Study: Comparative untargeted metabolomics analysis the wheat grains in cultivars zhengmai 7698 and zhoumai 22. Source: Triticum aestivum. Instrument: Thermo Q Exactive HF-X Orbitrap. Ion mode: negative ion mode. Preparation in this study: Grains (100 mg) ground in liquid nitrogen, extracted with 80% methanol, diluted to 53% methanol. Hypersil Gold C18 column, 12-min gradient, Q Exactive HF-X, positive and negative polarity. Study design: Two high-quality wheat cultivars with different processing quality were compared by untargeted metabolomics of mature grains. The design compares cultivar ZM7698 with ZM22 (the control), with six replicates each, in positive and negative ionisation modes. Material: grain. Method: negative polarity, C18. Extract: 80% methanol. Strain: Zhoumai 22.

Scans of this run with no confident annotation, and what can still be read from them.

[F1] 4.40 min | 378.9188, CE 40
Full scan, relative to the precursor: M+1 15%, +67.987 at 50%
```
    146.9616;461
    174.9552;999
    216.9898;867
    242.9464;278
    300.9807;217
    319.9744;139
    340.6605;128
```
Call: Likely inorganic or metal-containing ion. Estimated probability 0.65.

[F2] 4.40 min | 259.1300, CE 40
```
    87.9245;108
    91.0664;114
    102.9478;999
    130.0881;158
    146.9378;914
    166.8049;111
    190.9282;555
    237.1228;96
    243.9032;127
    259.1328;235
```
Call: Likely inorganic or metal-containing ion. Estimated probability 0.80. The spectrum may be mixed.

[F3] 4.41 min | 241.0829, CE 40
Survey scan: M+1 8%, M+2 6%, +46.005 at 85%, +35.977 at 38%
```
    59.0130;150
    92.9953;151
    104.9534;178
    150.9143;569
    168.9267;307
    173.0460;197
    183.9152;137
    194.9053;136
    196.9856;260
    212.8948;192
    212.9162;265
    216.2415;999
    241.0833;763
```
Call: Likely inorganic or metal-containing ion. A better scan would help confirm this. Estimated probability 0.78.

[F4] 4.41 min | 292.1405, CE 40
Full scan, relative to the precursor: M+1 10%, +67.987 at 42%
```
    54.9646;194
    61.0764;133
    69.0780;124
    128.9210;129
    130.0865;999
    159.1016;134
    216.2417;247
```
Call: Best ion formula, uncertain: C12H22NO7-. Estimated probability 0.87.
Possible structures for C12H23NO7 [M-H]- (probability): CC(C)CC(N)C(=O)OC1C(O)C(O)OC(CO)C1O: 10%; CC(C)CC(N)C(=O)OCC1OC(O)C(O)C(O)C1O: 3%; none of these: 87%
Annotated peaks: m/z 130.0865 C6H12NO2-; m/z 159.1016 C8H15O3-

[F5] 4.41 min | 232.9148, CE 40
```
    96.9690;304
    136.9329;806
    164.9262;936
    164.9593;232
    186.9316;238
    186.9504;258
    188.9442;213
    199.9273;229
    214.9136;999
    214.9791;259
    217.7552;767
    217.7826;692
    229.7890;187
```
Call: Likely inorganic or metal-containing ion. Estimated probability 0.65. The spectrum may be mixed.

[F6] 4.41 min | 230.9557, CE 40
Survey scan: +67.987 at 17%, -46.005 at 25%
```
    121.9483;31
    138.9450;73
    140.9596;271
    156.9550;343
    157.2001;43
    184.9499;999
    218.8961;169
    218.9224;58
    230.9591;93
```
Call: Likely inorganic or metal-containing ion. Estimated probability 0.80.

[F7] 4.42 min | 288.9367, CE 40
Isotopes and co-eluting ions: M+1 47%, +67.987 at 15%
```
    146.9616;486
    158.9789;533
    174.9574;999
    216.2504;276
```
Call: Likely inorganic or metal-containing ion. A better scan would help confirm this. Estimated probability 0.78.

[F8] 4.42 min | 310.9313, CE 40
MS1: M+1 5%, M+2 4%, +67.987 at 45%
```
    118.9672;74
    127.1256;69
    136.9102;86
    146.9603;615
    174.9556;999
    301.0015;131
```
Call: Likely inorganic or metal-containing ion. Estimated probability 0.80.

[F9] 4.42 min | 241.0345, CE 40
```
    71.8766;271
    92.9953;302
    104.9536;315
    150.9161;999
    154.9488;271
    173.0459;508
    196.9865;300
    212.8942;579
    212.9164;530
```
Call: Likely inorganic or metal-containing ion. Estimated probability 0.80. The spectrum may be mixed.

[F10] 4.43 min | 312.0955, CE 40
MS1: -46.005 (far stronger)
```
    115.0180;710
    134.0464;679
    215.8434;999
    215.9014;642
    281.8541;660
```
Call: Ion formula C11H14N5O6-; adduct and structure open. This ion alone may not settle the call. Some main peaks are unassigned, so the spectrum may be mixed.

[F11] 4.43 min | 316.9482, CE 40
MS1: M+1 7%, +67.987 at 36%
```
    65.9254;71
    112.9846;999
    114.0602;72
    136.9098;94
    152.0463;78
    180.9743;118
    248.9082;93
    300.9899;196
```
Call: Likely inorganic or metal-containing ion. Estimated probability 0.80.

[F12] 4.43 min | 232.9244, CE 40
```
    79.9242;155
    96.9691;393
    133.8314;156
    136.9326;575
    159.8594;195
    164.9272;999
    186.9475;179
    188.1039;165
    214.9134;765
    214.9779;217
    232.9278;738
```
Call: Likely inorganic or metal-containing ion. Estimated probability 0.80. The spectrum may be mixed.

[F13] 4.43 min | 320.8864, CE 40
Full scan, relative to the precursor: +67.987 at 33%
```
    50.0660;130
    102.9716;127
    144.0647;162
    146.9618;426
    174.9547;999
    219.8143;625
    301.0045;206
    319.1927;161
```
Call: Likely inorganic or metal-containing ion. A better scan would help confirm this. Estimated probability 0.78.

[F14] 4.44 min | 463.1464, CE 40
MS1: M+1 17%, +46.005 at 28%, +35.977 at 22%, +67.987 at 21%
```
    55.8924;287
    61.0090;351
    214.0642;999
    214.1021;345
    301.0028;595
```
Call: Best ion formula, uncertain: C19H27O13-. A better scan would help confirm this.

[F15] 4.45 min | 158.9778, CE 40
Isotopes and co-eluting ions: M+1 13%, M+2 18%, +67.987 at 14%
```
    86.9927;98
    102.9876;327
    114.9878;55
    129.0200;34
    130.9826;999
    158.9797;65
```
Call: Probably not a sample metabolite as such: magnesium adduct ion, MgC3H3O6-. Estimated probability 0.86.

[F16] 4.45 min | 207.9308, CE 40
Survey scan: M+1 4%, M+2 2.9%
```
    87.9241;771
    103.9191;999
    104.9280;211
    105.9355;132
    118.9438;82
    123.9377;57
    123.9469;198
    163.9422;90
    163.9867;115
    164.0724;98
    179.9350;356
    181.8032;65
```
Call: Likely inorganic or metal-containing ion. Estimated probability 0.80.

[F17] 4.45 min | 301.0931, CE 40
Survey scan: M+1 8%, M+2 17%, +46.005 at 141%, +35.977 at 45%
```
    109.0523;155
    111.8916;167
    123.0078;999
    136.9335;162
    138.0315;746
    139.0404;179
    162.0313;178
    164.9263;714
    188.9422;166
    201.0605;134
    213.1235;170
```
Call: Best ion formula, uncertain: C13H17O8-. Estimated probability 0.65.
Possible structures for C13H18O8 [M-H]- (probability): Tachioside, COc1cc(OC2OC(CO)C(O)C(O)C2O)ccc1O: 12%; Methoxybenzenediol + O-Hex, COc1cc(O)ccc1OC1OC(CO)C(O)C(O)C1O: 5%; none of these: 83%
Annotated peaks: m/z 138.0315 C7H6O3-•; m/z 162.0313 C9H6O3-•; m/z 201.0605 C5H13O8-

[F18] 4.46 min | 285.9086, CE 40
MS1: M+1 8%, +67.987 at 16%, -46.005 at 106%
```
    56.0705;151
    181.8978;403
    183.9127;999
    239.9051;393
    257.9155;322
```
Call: Likely inorganic or metal-containing ion. Estimated probability 0.80.

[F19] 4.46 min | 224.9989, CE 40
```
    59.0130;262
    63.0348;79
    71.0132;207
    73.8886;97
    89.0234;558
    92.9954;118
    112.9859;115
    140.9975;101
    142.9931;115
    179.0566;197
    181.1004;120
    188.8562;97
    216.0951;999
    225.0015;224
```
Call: No confident match or formula. The spectrum may be mixed.

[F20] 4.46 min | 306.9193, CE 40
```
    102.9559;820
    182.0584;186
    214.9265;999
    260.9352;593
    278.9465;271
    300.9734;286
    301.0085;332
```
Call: Likely inorganic or metal-containing ion. Estimated probability 0.80. The spectrum may be mixed.

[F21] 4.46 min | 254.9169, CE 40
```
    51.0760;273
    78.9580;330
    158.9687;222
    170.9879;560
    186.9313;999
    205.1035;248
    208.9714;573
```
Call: Likely inorganic or metal-containing ion. Estimated probability 0.80. The spectrum may be mixed.

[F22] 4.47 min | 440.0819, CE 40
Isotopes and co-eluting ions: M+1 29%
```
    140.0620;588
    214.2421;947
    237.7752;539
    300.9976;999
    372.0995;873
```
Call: Best ion formula, uncertain: C16H19NNaO12-. This ion alone may not settle the call. Some main peaks are unassigned, so the spectrum may be mixed.
